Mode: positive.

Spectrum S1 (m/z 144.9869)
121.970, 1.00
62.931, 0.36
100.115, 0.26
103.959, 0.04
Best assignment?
Likely inorganic or metal-containing ion. Observed at 9.7 min.

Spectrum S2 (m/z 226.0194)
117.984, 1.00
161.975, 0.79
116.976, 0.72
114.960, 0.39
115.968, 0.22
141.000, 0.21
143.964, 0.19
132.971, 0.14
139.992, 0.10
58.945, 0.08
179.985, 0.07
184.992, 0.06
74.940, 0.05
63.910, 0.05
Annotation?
Likely inorganic or metal-containing ion. Observed at 9.9 min.

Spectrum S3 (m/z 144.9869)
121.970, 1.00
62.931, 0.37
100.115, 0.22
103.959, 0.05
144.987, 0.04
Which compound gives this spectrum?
Likely inorganic or metal-containing ion. Observed at 9.9 min.

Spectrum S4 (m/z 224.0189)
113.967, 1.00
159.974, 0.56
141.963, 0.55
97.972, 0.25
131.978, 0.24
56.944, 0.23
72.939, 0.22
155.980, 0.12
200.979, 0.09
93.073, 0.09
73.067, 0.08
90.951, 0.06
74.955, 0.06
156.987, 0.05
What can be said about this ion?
Likely inorganic or metal-containing ion. Observed at 9.7 min.

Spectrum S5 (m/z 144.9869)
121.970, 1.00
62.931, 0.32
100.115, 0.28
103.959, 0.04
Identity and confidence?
Likely inorganic or metal-containing ion. Observed at 9.8 min.

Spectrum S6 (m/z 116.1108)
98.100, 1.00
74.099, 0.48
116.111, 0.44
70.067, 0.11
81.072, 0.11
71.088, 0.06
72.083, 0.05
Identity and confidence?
Precursor loses H2O to 98.100, H2O + NH3 to 81.072. Observed at 9.9 min.

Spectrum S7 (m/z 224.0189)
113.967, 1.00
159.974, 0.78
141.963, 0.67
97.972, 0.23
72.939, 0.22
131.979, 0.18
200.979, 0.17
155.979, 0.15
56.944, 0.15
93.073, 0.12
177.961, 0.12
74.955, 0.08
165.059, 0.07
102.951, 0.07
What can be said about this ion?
Likely inorganic or metal-containing ion. Observed at 9.6 min.

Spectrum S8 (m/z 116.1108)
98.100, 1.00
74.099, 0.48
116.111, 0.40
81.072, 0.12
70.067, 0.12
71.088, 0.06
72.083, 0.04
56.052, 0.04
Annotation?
Precursor loses H2O to 98.100, H2O + NH3 to 81.072. Observed at 10.0 min.

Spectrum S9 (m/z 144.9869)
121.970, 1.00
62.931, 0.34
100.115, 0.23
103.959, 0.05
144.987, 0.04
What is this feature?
Likely inorganic or metal-containing ion. Observed at 10.0 min.

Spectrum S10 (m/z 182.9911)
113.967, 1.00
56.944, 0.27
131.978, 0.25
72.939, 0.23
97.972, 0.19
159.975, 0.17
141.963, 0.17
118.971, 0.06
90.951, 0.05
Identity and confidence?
Likely inorganic or metal-containing ion. Observed at 9.8 min.

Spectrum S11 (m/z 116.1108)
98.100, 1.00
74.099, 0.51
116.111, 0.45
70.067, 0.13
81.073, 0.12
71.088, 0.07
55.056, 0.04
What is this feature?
Precursor loses H2O to 98.100, H2O + NH3 to 81.073. Observed at 9.8 min.

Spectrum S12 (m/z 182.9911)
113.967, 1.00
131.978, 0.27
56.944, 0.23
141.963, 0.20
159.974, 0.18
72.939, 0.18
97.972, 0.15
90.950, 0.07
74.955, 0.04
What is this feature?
Likely inorganic or metal-containing ion. Observed at 10.0 min.

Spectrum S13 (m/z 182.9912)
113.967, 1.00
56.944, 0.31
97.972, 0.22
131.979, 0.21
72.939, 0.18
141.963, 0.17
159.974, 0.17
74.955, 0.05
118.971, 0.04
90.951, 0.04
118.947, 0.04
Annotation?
Likely inorganic or metal-containing ion. Observed at 9.8 min.

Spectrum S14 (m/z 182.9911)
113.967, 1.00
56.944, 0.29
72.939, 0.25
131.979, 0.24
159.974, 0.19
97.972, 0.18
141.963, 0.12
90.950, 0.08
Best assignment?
Likely inorganic or metal-containing ion. Observed at 9.9 min.

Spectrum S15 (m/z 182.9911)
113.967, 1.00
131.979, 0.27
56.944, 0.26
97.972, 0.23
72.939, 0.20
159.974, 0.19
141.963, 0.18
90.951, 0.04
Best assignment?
Likely inorganic or metal-containing ion. Observed at 9.7 min.

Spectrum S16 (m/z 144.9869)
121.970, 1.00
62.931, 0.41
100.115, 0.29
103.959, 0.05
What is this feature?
Likely inorganic or metal-containing ion. Observed at 9.7 min.

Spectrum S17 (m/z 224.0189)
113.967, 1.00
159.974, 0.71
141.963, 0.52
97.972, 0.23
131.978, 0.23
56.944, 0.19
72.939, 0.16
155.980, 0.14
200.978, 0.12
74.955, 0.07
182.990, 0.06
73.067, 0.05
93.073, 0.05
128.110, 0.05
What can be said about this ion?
Likely inorganic or metal-containing ion. Observed at 9.9 min.

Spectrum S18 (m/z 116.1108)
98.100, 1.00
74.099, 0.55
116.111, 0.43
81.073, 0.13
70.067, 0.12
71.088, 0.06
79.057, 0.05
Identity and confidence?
Precursor loses H2O to 98.100, H2O + NH3 to 81.073. Observed at 9.7 min.

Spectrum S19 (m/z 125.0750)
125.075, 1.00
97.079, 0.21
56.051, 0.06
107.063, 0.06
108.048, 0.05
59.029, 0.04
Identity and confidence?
Precursor loses NH3 to 108.048, H2O to 107.063, CO to 97.079. Observed at 10.0 min.

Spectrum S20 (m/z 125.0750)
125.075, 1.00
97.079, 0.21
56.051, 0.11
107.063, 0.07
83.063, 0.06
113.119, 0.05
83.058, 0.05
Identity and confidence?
Precursor loses H2O to 107.063, CO to 97.079, C2H2O to 83.063. Observed at 9.8 min.

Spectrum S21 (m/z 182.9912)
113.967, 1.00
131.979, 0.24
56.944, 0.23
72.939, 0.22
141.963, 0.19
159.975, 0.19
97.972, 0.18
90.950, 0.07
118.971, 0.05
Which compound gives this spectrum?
Likely inorganic or metal-containing ion. Observed at 9.6 min.

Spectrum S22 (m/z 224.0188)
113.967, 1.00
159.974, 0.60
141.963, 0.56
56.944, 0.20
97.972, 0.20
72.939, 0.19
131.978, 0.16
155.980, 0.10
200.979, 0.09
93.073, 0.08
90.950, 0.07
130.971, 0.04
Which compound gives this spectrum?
Likely inorganic or metal-containing ion. Observed at 10.0 min.

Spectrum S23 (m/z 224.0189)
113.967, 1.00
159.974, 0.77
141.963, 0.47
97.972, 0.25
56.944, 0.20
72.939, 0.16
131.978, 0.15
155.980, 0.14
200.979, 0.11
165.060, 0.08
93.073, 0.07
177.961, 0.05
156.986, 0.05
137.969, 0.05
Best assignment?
Likely inorganic or metal-containing ion. Observed at 9.8 min.

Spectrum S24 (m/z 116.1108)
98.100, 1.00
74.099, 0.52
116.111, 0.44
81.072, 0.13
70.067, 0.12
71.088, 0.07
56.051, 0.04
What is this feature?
Precursor loses H2O to 98.100, H2O + NH3 to 81.072. Observed at 9.9 min.

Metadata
Organism or sample type: Mus musculus
MS platform: Q Exactive
Study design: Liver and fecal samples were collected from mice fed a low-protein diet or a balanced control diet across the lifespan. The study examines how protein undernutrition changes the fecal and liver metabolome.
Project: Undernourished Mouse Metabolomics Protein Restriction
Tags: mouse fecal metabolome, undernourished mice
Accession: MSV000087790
